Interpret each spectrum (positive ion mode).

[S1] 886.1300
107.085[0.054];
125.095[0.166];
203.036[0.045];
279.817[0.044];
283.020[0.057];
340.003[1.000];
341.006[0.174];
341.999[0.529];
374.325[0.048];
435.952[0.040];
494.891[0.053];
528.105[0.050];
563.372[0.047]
Small ions: 125.095 C8H13O+, 107.085 C8H11+. tR 18.2 min.

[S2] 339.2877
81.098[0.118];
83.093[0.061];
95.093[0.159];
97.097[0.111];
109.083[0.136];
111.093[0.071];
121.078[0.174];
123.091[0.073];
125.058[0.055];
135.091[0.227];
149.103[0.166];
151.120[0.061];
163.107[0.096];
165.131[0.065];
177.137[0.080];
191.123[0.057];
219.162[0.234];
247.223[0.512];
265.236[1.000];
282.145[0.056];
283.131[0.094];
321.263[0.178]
Ion formula probably C21H39O3+. A better scan would help confirm this. Some main peaks are unassigned, so the spectrum may be mixed. tR 18.2 min.

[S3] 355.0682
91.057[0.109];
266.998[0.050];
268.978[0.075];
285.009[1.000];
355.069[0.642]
Likely siloxane background ion. tR 18.3 min.

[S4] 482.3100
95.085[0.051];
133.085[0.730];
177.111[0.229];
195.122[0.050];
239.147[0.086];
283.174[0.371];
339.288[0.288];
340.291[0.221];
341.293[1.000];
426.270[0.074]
Neutral losses: C2H8NO4P to 341.293. Small ions: 133.085 C6H13O3+, 95.085 C7H11+. tR 18.4 min.

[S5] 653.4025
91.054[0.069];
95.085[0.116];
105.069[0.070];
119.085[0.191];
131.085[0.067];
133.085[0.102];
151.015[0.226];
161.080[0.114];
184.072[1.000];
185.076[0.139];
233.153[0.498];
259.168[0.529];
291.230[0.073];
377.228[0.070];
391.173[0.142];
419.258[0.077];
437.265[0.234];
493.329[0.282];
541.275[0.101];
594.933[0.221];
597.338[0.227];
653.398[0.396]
Small ions: 161.080 C7H13O4+, 119.085 C9H11+, 95.085 C7H11+. tR 18.5 min.

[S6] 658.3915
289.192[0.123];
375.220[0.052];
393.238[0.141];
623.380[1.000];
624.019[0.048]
The ion is C37H56NO9+. Class: Benzene and substituted derivatives. A better scan would help confirm this. tR 18.6 min.

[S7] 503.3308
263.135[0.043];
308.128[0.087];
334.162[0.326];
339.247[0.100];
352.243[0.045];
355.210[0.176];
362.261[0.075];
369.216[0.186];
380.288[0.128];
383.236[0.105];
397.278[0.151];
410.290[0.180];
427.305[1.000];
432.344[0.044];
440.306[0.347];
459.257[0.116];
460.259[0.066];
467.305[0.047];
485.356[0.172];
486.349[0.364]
Ion formula probably C28H48NaO6+. A better scan would help confirm this. Some main peaks are unassigned, so the spectrum may be mixed. tR 18.6 min.

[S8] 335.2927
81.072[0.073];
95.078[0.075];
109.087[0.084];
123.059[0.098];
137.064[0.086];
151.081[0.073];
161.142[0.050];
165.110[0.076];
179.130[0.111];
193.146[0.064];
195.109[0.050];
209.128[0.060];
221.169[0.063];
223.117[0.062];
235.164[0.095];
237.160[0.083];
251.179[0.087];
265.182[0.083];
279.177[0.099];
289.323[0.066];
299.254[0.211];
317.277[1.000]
The ion is C22H39O2+. A better scan would help confirm this. tR 18.7 min.

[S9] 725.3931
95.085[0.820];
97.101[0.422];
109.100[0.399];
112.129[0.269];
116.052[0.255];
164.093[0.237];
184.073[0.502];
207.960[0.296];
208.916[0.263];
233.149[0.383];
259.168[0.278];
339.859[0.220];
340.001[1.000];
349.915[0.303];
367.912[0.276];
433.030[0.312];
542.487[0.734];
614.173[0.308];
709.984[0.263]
Small ions: 97.101 C7H13+, 95.085 C7H11+. tR 18.8 min.

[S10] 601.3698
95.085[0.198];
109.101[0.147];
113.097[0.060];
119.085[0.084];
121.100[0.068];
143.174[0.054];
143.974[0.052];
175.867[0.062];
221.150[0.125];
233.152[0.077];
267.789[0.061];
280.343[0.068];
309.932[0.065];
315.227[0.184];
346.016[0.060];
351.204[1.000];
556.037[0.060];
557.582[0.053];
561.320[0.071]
Small ions: 119.085 C9H11+, 109.101 C8H13+, 95.085 C7H11+. tR 19.6 min.

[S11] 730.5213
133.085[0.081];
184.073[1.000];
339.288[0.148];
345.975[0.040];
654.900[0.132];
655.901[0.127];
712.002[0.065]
Small ions: 133.085 C6H13O3+. Ranked ion formulas (unconfirmed): C43H72NO8+ (score 0.49, explains 43%). tR 19.8 min.

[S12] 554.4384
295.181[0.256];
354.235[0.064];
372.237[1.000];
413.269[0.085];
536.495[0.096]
Ion formula probably C32H60NO6+. A better scan would help confirm this. tR 19.9 min.

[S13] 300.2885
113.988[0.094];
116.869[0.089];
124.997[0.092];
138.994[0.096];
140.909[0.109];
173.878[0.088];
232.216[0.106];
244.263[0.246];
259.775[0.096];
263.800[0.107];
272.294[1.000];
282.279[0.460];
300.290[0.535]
Neutral losses: H2O to 282.279, CO to 272.294. The ion is C18H38NO2+. A better scan would help confirm this. tR 21.0 min.

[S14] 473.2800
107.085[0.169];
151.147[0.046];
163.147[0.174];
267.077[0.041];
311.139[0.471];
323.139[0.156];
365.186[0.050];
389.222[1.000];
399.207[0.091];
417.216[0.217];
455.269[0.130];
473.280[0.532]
Small ions: 163.147 C12H19+, 107.085 C8H11+. Ranked ion formulas (unconfirmed): C28H42O4P+ (score 0.22, explains 97%). tR 21.1 min.

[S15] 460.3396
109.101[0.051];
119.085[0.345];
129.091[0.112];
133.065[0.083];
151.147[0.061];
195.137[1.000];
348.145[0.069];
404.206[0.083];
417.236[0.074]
The ion is C28H46NO4+. A better scan would help confirm this. tR 21.1 min.
Possible structures for C28H42O4 [M+NH4]+ (probability): CC(C)(C)c1cc(OOc2cc(C(C)(C)C)c(O)c(C(C)(C)C)c2)cc(C(C)(C)C)c1O (17%); not listed (83%)

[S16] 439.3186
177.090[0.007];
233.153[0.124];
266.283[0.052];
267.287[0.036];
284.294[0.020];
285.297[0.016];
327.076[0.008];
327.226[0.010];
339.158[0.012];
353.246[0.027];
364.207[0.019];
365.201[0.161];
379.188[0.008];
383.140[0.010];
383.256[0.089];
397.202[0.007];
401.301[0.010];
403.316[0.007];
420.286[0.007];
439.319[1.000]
Neutral losses: C4H8 to 383.256. Ion formula probably C29H43O3+. A better scan would help confirm this. tR 21.1 min.

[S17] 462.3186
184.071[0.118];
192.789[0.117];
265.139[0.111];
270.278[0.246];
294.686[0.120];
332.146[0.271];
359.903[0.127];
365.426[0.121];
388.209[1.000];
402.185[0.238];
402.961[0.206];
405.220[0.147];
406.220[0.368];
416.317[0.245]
Ion formula probably C27H44NO5+. A better scan would help confirm this. tR 21.4 min.

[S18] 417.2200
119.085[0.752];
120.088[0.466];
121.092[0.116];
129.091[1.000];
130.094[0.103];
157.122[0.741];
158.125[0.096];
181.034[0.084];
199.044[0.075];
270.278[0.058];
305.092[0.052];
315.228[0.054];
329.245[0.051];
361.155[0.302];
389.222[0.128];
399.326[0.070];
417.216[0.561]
Small ions: 157.122 C9H17O2+, 129.091 C7H13O2+, 119.085 C9H11+. Ranked ion formulas (unconfirmed): C19H33N2O8+ (score 0.09, explains 57%). tR 21.4 min.

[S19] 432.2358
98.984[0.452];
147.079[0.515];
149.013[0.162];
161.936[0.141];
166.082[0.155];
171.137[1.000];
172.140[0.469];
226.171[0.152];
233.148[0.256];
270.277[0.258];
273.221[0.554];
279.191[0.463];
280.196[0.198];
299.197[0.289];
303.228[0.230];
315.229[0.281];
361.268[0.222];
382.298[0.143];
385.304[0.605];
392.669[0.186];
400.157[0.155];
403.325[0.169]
Main product ions: 273.221 C19H29O+, 171.137 C10H19O2+. Ion formula probably C24H34NO6+. tR 21.8 min.

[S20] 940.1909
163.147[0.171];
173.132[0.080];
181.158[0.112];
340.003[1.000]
Small ions: 173.132 C13H17+, 163.147 C12H19+. tR 22.0 min.

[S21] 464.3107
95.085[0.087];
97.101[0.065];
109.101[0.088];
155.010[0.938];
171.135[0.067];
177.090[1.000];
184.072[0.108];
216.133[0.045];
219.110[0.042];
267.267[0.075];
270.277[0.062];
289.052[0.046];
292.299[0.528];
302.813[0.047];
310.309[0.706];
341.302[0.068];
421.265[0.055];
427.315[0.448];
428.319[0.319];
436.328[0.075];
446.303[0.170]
Peaks explained: 310.309 C20H40NO+, 292.299 C20H38N+, 184.072 C5H15NO4P+, 177.090 C11H13O2+, 155.010 C3H8O5P+, 109.101 C8H13+. C23H47NO6P+; most likely C23H46NO6P as [M+H]+. No structure assigned. tR 22.1 min.

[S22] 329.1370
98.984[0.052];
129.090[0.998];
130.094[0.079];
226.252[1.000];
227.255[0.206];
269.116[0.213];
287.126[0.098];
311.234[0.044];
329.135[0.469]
Neutral losses: C2H4O2 to 269.116. Ion formula probably C19H21O5+. A better scan would help confirm this. tR 22.6 min.

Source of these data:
Source: Homo sapiens
Instrument: LTQ Orbitrap Velos
Preparation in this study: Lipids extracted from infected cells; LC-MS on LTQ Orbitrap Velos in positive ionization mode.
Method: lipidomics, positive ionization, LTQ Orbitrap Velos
Strain: 2B4
Time: 72 h post-infection
Dose: MOI 5
Treatment: icSARS-CoV infection
Material: cells
Dataset: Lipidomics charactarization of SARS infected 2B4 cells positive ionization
